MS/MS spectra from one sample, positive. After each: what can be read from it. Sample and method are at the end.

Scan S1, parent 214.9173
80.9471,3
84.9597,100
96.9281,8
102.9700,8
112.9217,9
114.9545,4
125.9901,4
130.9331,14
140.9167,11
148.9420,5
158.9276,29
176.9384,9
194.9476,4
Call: Likely inorganic or metal-containing ion. Retention time: 12 s.

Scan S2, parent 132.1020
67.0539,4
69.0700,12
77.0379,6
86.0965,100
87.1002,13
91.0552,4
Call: Tentatively Leucine, CC(C)CC(N)C(=O)O or a related isomer (C6H13NO2, [M+H]+). Class: Carboxylic acids and derivatives. Retention time: 21 s.
Possible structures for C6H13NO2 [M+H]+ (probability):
Leucine, CC(C)CC(N)C(=O)O 61%
Isoleucine, CCC(C)C(N)C(=O)O 5%
none of these 34%
Peaks:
m/z 67.0539 C5H7+ (CH7NO2 lost)
m/z 69.0700 C5H9+ (CH5NO2 lost)
m/z 86.0965 C5H12N+ (CH2O2 lost)

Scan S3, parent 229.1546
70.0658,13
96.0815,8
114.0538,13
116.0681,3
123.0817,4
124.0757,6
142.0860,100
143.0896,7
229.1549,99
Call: [M]+ of C11H21N2O3; best candidate, uncertain: Tmap, CC(C(=O)N1CCCC1C(=O)[O-])[N+](C)(C)C. Retention time: 24 s.
Possible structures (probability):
Tmap, CC(C(=O)N1CCCC1C(=O)[O-])[N+](C)(C)C as [M]+ 68%
C[N+](C)(C)CCC(=O)N1CCCC1C(=O)O as [M]+ (in silico) 3%
none of these 29%
Peaks:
m/z 70.0658 C4H8N+
m/z 96.0815 C6H10N+
m/z 124.0757 C7H10NO+
m/z 142.0860 C7H12NO2+ (C4H9NO lost)
m/z 229.1549 precursor

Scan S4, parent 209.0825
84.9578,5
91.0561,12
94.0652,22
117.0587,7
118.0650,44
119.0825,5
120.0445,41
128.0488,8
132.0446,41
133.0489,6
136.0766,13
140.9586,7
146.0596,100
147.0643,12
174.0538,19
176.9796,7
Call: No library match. No confident formula. By mass alone: 118.0650 C8H8N+, 94.0652 C6H8N+. Retention time: 33 s.

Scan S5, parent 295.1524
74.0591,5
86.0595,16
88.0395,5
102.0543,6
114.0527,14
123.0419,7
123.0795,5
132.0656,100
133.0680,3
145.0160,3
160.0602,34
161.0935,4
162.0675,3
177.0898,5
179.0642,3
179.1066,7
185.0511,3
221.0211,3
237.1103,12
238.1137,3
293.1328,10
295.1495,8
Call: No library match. No confident formula. By mass alone: 132.0656 C5H10NO3+, 88.0395 C3H6NO2+, 86.0595 C4H8NO+. Retention time: 41 s.

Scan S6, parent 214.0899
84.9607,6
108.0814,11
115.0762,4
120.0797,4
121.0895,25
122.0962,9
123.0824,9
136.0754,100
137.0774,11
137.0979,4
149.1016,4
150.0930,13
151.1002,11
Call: Ion formula probably C10H16NO2S+. The call may need more than this one scan. Retention time: 49 s.
Possible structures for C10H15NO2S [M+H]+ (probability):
4-methoxy-3,5-dimethyl-2-(methylsulfinylmethyl)pyridine, COc1c(C)cnc(CS(C)=O)c1C 26%
none of these 74%
Peaks:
m/z 108.0814 C7H10N+
m/z 121.0895 C8H11N+•
m/z 122.0962 C8H12N+ (C2H4O2S lost)
m/z 136.0754 C8H10NO+ (C2H6OS lost)

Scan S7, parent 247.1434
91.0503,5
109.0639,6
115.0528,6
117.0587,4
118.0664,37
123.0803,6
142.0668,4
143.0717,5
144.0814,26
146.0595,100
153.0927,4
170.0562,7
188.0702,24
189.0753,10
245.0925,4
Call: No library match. No confident formula. Mass differences fit C3H9N to 188.0702. By mass alone: 144.0814 C10H10N+. Retention time: 88 s.

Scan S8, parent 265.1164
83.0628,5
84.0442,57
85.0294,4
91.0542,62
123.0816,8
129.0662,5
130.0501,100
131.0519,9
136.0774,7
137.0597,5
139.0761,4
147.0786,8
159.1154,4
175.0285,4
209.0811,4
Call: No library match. No confident formula. By mass alone: 130.0501 C5H8NO3+, 129.0662 C5H9N2O2+, 91.0542 C7H7+, 84.0442 C4H6NO+. Commonly read as 91.0542 (benzyl or tropylium), 84.0442 (glutamate or glutamine fragment), though other structures fit. Retention time: 116 s.

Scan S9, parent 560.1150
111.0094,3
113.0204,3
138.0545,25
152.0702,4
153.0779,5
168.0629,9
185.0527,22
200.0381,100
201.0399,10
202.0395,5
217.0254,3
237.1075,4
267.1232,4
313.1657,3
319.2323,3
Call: C22H24F2N3O10S+; most likely C22H23F2N3O10S as [M+H]+. No structure assigned. Retention time: 185 s.
Possible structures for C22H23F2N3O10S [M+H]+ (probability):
COc1ccnc(CS(=O)c2nc3ccc(OC(F)F)cc3n2C2OC(C(=O)O)C(O)C(O)C2O)c1OC (in silico) 17%
none of these 83%
Peaks:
m/z 138.0545 C7H8NO2+
m/z 152.0702 C8H10NO2+
m/z 185.0527 C8H7F2N2O+

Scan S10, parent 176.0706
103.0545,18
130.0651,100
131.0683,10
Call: [M+H]+ of C10H9NO2, probably Indole-3-acetic acid, O=C(O)Cc1c[nH]c2ccccc12. Class: Indoles and derivatives. Retention time: 204 s.
Possible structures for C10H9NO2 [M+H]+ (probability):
Indole-3-acetic acid, O=C(O)Cc1c[nH]c2ccccc12 71%
none of these 29%
Peaks:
m/z 103.0545 C8H7+ (C2H3NO2 lost)
m/z 130.0651 C9H8N+ indolylmethyl (quinolinium)

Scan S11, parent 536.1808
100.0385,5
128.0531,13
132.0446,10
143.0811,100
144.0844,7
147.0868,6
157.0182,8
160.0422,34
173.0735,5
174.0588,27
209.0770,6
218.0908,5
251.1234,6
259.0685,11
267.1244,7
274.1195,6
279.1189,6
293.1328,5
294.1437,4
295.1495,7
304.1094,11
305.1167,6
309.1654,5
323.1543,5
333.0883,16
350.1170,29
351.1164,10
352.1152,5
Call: Tentatively CCN1CCN(C(=O)NC(C(=O)NC(C(=O)O)C2NC(C(=O)O)C(C)(C)S2)c2ccccc2)C(=O)C1=O or a related isomer (C23H29N5O8S, [M+H]+). Class: Carboxylic acids and derivatives. Retention time: 219 s.
Possible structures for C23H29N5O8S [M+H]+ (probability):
CCN1CCN(C(=O)NC(C(=O)NC(C(=O)O)C2NC(C(=O)O)C(C)(C)S2)c2ccccc2)C(=O)C1=O 65%
none of these 35%
Peaks:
m/z 100.0385 C4H6NO2+
m/z 128.0531 C6H10NS+
m/z 132.0446 C8H6NO+
m/z 143.0811 C6H11N2O2+
m/z 147.0868 C4H11N4O2+
m/z 157.0182 C4H5N4OS+
m/z 160.0422 C6H10NO2S+
m/z 173.0735 C7H13N2OS+
m/z 174.0588 C7H12NO2S+
m/z 251.1234 C9H19N2O6+
m/z 259.0685 C10H13NO7+•
m/z 274.1195 C14H16N3O3+
m/z 279.1189 C10H19N2O7+
m/z 323.1543 C15H23N4O2S+
m/z 350.1170 C16H20N3O4S+
m/z 351.1164 C20H19N2O2S+

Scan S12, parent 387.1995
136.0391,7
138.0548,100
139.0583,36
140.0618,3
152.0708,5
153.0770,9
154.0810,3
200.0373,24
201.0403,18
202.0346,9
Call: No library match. No confident formula. By mass alone: 153.0770 C6H9N4O+, 152.0708 C8H10NO2+, 138.0548 C7H8NO2+. Retention time: 227 s.

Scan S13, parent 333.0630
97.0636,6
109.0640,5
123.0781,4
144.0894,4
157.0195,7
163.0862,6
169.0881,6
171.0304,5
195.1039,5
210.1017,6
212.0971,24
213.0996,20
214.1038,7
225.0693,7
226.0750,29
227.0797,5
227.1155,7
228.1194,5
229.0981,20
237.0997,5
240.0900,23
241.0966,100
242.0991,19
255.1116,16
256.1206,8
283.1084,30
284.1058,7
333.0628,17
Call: Composition C12H14N4NaO4S+; not identified further. Another ion of the same compound would help confirm this. Retention time: 232 s.

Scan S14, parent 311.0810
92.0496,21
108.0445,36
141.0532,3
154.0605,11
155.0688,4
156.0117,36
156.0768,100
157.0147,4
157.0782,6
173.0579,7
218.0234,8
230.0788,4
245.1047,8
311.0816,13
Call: [M+H]+ of C12H14N4O4S, probably Sulfadimethoxine, COc1cc(NS(=O)(=O)c2ccc(N)cc2)nc(OC)n1. Class: Benzene and substituted derivatives. Retention time: 233 s.
Possible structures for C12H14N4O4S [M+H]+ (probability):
Sulfadimethoxine, COc1cc(NS(=O)(=O)c2ccc(N)cc2)nc(OC)n1 78%
sulphamoprine, COc1cc(OC)nc(NS(=O)(=O)c2ccc(N)cc2)n1 9%
Sulfadoxine, COc1ncnc(NS(=O)(=O)c2ccc(N)cc2)c1OC 5%
none of these 8%
Peaks:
m/z 92.0496 C6H6N+ (piece *c1ccc(N)cc1)
m/z 108.0445 C6H6NO+
m/z 154.0605 C6H8N3O2+ (piece *Nc1cc(OC)nc(OC)n1)
m/z 156.0117 C6H6NO2S+ (piece *S(=O)(=O)c1ccc(N)cc1)
m/z 156.0768 C6H10N3O2+ (piece *Nc1cc(OC)nc(OC)n1)
m/z 218.0234 C6H8N3O4S+ (piece *S(=O)(=O)Nc1cc(OC)nc(OC)n1)
m/z 311.0816 precursor

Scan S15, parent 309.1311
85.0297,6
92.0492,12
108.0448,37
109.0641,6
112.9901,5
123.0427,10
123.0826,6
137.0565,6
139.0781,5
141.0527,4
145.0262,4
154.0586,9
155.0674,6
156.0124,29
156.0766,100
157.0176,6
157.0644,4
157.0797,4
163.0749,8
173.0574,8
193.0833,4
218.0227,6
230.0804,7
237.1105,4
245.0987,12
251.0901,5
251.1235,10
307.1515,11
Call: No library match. No confident formula. By mass alone: 156.0766 C6H10N3O2+, 108.0448 C6H6NO+, 92.0492 C6H6N+. Retention time: 235 s.

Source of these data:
Sample origin: Homo sapiens
MS platform: maXis
Study design: Untargeted LC-MS/MS of human plasma extracted with methanol, a test dataset. Runs include blanks, standard mixes and two plasma samples (A and B) injected at 1x and 10x dilution.
Preparation in this study: Plasma extracted with methanol, resuspended in 50% methanol; RP-HPLC C18 column, LC-MS/MS on maXis.
Method: RP-HPLC C18, LC-MS/MS, maXis
Material: plasma
Extract: methanol, resuspended in 50% methanol
Dose: 1x dilution
Study: HE test - plasma - untargeted MS
